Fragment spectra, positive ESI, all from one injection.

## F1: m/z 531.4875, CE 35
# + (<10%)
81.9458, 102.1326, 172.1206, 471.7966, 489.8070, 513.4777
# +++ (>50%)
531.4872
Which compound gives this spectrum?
Tentative composition C34H63N2O2+. A better scan would help confirm this. The spectrum may be mixed. RT = 184 s.
Fragment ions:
513.4777 C34H61N2O+ loss of H2O
531.4872 C34H63N2O2+ precursor

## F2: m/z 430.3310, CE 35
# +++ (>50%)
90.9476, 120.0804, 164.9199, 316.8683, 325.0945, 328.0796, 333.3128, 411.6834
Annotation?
Tentative composition C27H44NO3+. Some main peaks are unassigned, so the spectrum may be mixed. RT = 193 s

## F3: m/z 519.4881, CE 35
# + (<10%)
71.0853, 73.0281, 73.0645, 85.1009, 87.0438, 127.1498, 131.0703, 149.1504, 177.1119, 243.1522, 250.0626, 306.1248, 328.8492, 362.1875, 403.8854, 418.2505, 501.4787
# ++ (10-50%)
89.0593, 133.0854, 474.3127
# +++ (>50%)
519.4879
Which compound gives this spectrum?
By mass alone: 131.0703 C6H11O3+, 89.0593 C4H9O2+, 87.0438 C4H7O2+, 85.1009 C6H13+, 73.0645 C4H9O+, 73.0281 C3H5O2+, 71.0853 C5H11+. Formula: undetermined. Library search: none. The spectrum may be mixed. RT = 187 s

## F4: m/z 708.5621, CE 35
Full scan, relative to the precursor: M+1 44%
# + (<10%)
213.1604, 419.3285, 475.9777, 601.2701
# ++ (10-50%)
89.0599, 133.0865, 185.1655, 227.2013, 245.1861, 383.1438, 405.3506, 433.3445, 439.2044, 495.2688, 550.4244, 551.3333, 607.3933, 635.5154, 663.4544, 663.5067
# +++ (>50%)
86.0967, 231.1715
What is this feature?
By mass alone: 89.0599 C4H9O2+, 86.0967 C5H12N+. Formula: undetermined. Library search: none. RT = 185 s

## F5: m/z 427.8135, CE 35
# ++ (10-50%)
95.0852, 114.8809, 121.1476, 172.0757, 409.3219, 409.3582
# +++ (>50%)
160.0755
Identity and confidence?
Reads as inorganic or metal-containing ion. A better scan would help confirm this. RT = 185 s

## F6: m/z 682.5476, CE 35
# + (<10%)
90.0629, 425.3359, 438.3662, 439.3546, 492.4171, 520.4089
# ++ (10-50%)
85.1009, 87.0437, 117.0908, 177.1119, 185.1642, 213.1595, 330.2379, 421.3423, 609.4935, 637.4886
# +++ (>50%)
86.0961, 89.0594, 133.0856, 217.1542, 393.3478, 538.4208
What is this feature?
Tentative composition C37H72N5O6+. The call may need more than this one scan. The spectrum may be mixed. RT = 189 s.
Fragment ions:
85.1009 C6H13+
86.0961 C5H12N+
87.0437 C4H7O2+
117.0908 C6H13O2+
185.1642 C10H21N2O+
213.1595 C11H21N2O2+
217.1542 C10H21N2O3+
330.2379 C16H32N3O4+
393.3478 C24H45N2O2+
421.3423 C25H45N2O3+
425.3359 C24H45N2O4+
438.3662 C25H48N3O3+
492.4171 C34H54NO+ loss of C3H18N4O5
520.4089 C30H54N3O4+ loss of C7H18N2O2
538.4208 C30H56N3O5+ loss of C7H16N2O
609.4935 C34H65N4O5+ loss of C3H7NO
637.4886 C35H65N4O6+ loss of C2H7N

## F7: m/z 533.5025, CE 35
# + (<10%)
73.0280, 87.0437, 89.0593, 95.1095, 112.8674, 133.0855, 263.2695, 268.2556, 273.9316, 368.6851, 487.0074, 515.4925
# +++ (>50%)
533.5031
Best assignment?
Tentative composition C34H65N2O2+. A better scan would help confirm this. The spectrum may be mixed. RT = 188 s.
Fragment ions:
73.0280 C3H5O2+
87.0437 C4H7O2+
515.4925 C34H63N2O+ loss of H2O
533.5031 C34H65N2O2+ precursor

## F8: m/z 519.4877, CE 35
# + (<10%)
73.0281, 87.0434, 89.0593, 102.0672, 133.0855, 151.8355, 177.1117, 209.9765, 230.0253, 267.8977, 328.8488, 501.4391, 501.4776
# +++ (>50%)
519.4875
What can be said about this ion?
Precursor loses H2O to 501.4776. By mass alone: 89.0593 C4H9O2+, 87.0434 C4H7O2+, 73.0281 C3H5O2+. Formula: undetermined. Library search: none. The spectrum may be mixed. RT = 184 s

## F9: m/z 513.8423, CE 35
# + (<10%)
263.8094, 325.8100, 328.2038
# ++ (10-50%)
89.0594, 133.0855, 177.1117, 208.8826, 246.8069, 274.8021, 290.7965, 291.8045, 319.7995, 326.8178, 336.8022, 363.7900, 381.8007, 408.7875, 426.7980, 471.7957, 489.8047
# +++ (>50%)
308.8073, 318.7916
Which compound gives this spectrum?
Reads as inorganic or metal-containing ion. A better scan would help confirm this. The spectrum may be mixed. RT = 189 s

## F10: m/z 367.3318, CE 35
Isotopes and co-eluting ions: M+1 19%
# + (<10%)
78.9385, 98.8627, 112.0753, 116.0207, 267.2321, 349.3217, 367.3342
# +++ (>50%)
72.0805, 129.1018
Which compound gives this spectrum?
Likely formula C22H42N2O2 ([M+H]+, ion C22H43N2O2+). RT = 185 s.
Structure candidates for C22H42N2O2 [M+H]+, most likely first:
CCCCCCCCCCCCCCCC(=O)NCC(=O)N1CCCC1 (in silico), p=0.14
other, p=0.86
Fragment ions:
72.0805 C4H10N+
129.1018 C6H13N2O+
367.3342 C22H43N2O2+ precursor

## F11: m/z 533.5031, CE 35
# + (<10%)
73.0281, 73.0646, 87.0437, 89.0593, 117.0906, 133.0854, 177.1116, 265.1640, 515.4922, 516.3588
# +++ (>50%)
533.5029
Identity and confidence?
Precursor loses H2O to 515.4922. By mass alone: 117.0906 C6H13O2+, 89.0593 C4H9O2+, 87.0437 C4H7O2+, 73.0646 C4H9O+, 73.0281 C3H5O2+. Formula: undetermined. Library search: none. The spectrum may be mixed. RT = 184 s

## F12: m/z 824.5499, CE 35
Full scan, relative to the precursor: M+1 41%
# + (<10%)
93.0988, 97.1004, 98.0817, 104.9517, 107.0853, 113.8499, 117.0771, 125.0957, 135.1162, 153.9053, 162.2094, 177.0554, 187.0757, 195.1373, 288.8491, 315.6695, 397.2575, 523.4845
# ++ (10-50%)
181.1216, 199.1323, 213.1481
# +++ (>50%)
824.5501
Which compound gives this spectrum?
Tentatively CCC1CC2CCC(O2)C(C)C(=O)OC(C)CC2CCC(O2)C(C)C(=O)OC(C(C)C)CC2CCC(O2)C(C)C(=O)OC(C(C)C)CC2CCC(O2)C(C)C(=O)O1 or a related isomer (C45H74O12, [M+NH4]+). Class: Carboxylic acids and derivatives. RT = 190 s.
Structure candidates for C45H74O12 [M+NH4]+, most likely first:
CCC1CC2CCC(O2)C(C)C(=O)OC(C)CC2CCC(O2)C(C)C(=O)OC(C(C)C)CC2CCC(O2)C(C)C(=O)OC(C(C)C)CC2CCC(O2)C(C)C(=O)O1, p=0.21
CCC1CC2CCC(O2)C(C)C(=O)OC(C(C)C)CC2CCC(O2)C(C)C(=O)OC(C(C)C)CC2CCC(O2)C(C)C(=O)OC(C)CC2CCC(O2)C(C)C(=O)O1, p=0.16
CCC1CC2CCC(O2)C(C)C(=O)OC(CC)CC2CCC(O2)C(C)C(=O)OC(C(C)C)CC2CCC(O2)C(C)C(=O)OC(CC)CC2CCC(O2)C(C)C(=O)O1 (in silico), p=0.06
other, p=0.57
Fragment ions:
97.1004 C7H13+
107.0853 C8H11+
125.0957 C8H13O+
135.1162 C10H15+
181.1216 C11H17O2+
187.0757 C12H11O2+
195.1373 C12H19O2+
199.1323 C11H19O3+
213.1481 C12H21O3+
397.2575 C22H37O6+
523.4845 C37H63O+
824.5501 C45H78NO12+ precursor

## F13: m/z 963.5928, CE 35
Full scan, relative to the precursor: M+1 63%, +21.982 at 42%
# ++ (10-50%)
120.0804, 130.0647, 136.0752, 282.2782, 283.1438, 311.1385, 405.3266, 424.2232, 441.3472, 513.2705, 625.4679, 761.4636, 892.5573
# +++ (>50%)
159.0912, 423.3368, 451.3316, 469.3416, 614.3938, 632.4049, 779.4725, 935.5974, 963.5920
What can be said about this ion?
Precursor loses CO to 935.5974. By mass alone: 159.0912 C10H11N2+, 136.0752 C8H10NO+, 130.0647 C9H8N+, 120.0804 C8H10N+. Formula: undetermined. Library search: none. RT = 191 s

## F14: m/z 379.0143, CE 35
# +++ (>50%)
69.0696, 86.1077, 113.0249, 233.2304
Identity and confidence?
Reads as inorganic or metal-containing ion. A better scan would help confirm this. RT = 191 s

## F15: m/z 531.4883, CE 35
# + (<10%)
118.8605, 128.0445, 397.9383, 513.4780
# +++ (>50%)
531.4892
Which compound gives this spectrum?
Tentative composition C34H63N2O2+. A better scan would help confirm this. RT = 190 s.
Fragment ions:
513.4780 C34H61N2O+ loss of H2O
531.4892 C34H63N2O2+ precursor

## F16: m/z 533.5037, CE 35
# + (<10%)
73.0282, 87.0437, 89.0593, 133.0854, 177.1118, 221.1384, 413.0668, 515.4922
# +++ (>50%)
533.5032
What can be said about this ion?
Tentative composition C34H65N2O2+. A better scan would help confirm this. The spectrum may be mixed. RT = 192 s.
Fragment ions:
73.0282 C3H5O2+
87.0437 C4H7O2+
515.4922 C34H63N2O+ loss of H2O
533.5032 C34H65N2O2+ precursor

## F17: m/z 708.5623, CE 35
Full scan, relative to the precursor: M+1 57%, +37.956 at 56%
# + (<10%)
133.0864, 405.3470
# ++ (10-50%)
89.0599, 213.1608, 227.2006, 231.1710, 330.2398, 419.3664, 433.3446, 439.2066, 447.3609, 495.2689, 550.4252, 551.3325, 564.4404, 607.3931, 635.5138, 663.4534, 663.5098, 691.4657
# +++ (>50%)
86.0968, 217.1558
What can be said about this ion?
By mass alone: 89.0599 C4H9O2+, 86.0968 C5H12N+. Formula: undetermined. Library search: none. RT = 192 s

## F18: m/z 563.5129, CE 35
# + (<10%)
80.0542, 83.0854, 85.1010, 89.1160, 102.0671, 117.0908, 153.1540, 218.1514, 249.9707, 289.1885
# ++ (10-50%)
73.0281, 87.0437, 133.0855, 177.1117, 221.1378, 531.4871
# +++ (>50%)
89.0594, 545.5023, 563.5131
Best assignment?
Precursor loses H2O to 545.5023, CH4O to 531.4871. By mass alone: 117.0908 C6H13O2+, 89.0594 C4H9O2+, 87.0437 C4H7O2+, 85.1010 C6H13+, 83.0854 C6H11+, 73.0281 C3H5O2+. Formula: undetermined. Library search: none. The spectrum may be mixed. RT = 186 s

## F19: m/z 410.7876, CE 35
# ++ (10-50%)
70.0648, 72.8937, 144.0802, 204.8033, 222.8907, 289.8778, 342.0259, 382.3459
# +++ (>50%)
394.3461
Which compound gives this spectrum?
Reads as inorganic or metal-containing ion. A better scan would help confirm this. RT = 184 s

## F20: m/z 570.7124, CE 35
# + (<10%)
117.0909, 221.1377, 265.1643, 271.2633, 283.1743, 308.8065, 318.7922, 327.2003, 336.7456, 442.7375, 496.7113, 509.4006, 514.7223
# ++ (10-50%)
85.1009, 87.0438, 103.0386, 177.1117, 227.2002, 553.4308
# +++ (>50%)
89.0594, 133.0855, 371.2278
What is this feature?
By mass alone: 117.0909 C6H13O2+, 103.0386 C4H7O3+, 89.0594 C4H9O2+, 87.0438 C4H7O2+, 85.1009 C6H13+. Formula: undetermined. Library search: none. The spectrum may be mixed. RT = 189 s

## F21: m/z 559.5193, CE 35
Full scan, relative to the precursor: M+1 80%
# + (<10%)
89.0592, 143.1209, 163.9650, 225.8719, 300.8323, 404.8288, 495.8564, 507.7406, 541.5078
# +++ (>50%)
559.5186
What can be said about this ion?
Tentative composition C36H67N2O2+. RT = 191 s.
Structure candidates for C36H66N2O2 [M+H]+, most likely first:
CC(C)(C)C1CC(C=NC2CCCCC2N=CC2CC(C(C)(C)C)CC(C(C)(C)C)C2O)C(O)C(C(C)(C)C)C1, p=0.11
other, p=0.89
Fragment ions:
541.5078 C36H65N2O+ loss of H2O
559.5186 C36H67N2O2+ precursor

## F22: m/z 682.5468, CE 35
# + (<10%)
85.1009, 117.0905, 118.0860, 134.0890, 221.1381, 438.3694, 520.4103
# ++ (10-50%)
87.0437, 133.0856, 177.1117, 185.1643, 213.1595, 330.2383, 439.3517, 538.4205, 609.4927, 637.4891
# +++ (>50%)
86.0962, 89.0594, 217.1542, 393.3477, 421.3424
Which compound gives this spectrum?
Tentative composition C37H72N5O6+. The call may need more than this one scan. The spectrum may be mixed. RT = 192 s.
Fragment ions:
85.1009 C6H13+
86.0962 C5H12N+
87.0437 C4H7O2+
117.0905 C6H13O2+
118.0860 C5H12NO2+
185.1643 C10H21N2O+
213.1595 C11H21N2O2+
217.1542 C10H21N2O3+
330.2383 C16H32N3O4+
393.3477 C24H45N2O2+
421.3424 C25H45N2O3+
439.3517 C25H47N2O4+
520.4103 C30H54N3O4+ loss of C7H18N2O2
538.4205 C30H56N3O5+ loss of C7H16N2O
609.4927 C34H65N4O5+ loss of C3H7NO
637.4891 C35H65N4O6+ loss of C2H7N

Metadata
Organism or sample type: Homo sapiens
Instrument: Obitrap ID-X Tribrid
Material: tibial bone
Method: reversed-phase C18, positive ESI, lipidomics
Decomposition stage: Skeletonised
Time: 219 days post-mortem
Clinical group: deceased body donor
Data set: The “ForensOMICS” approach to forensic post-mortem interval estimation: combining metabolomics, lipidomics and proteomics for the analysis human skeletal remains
